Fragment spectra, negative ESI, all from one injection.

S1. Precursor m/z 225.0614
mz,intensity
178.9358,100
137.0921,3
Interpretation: Ion formula C7H13O8-; adduct and structure open. This scan alone may not settle the call. Much of the strong signal is not assigned to this ion. tR 1197 s. CE 35.

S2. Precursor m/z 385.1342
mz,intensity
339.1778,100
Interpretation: Ion formula probably C14H25O12-. This ion alone may not settle the call. Much of the strong signal is not assigned to this ion. tR 1164 s. CE 35.

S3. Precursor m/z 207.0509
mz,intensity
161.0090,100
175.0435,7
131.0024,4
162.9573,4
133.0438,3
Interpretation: Ion formula probably C7H11O7-. (p = 0.75). tR 1180 s. CE 35.
Peak formulas, by exact mass: 161.0090 C5H5O6- (C2H6O lost)

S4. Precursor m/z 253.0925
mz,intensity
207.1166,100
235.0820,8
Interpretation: Ion formula probably C9H17O8-. Much of the strong signal is not assigned to this ion. tR 1179 s. CE 35.

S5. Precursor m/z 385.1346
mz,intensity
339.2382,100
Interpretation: Ion formula C14H25O12-; adduct and structure open. This ion alone may not settle the call. Much of the strong signal is not assigned to this ion. tR 1160 s. CE 35.

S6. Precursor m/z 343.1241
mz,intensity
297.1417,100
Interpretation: Ion formula probably C12H23O11-. This scan alone may not settle the call. Much of the strong signal is not assigned to this ion. tR 1193 s. CE 35.

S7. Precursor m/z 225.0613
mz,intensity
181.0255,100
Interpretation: Ion formula probably C7H13O8-. This scan alone may not settle the call. Much of the strong signal is not assigned to this ion. tR 1145 s. CE 35.

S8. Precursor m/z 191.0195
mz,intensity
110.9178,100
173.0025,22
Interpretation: Ion formula probably C6H7O7-. Much of the strong signal is not assigned to this ion. tR 1209 s. CE 35.

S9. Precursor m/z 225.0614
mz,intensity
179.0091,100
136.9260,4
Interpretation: Ion formula probably C7H13O8-. Much of the strong signal is not assigned to this ion. tR 1141 s. CE 35.

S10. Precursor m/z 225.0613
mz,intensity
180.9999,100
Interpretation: Ion formula C7H13O8-; adduct and structure open. This scan alone may not settle the call. (p = 0.98). tR 1171 s. CE 35.
Peak formulas, by exact mass: 180.9999 C4H5O8- (C3H8 lost)

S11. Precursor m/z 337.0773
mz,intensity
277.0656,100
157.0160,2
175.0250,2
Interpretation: Ion formula C12H17O11-; adduct and structure open. This scan alone may not settle the call. Much of the strong signal is not assigned to this ion. tR 1205 s. CE 35.

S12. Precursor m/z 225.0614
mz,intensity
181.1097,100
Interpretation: Ion formula probably C7H13O8-. This scan alone may not settle the call. Much of the strong signal is not assigned to this ion. tR 1142 s. CE 35.

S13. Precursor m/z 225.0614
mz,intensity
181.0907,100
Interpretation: Ion formula C7H13O8-; adduct and structure open. This scan alone may not settle the call. Much of the strong signal is not assigned to this ion. tR 1137 s. CE 35.

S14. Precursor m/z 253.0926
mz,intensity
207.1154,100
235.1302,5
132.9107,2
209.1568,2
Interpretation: Ion formula C9H17O8-; adduct and structure open. This scan alone may not settle the call. Much of the strong signal is not assigned to this ion. tR 1158 s. CE 35.

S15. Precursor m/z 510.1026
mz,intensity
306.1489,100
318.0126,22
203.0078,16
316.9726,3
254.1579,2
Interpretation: Candidate ion formulas, none certain: C17H24N3O13S- (83% of fragment height). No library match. tR 1209 s. CE 35.

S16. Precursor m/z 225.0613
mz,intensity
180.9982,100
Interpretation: Ion formula C7H13O8-; adduct and structure open. This ion alone may not settle the call. (p = 0.97). tR 1167 s. CE 35.
Peak formulas, by exact mass: 180.9982 C4H5O8- (C3H8 lost)

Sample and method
Listed for the study as a whole: Petroselinum crispum, blank sample
Instrument: LTQ-FT (Thermo Fisher Scientific)
Run details: treatment: cultivation shelf grown; cultivar: Paramount; tissue: shoot; organism: Petroselinum crispum
Data set: LC-MS analysis of parsley
Repository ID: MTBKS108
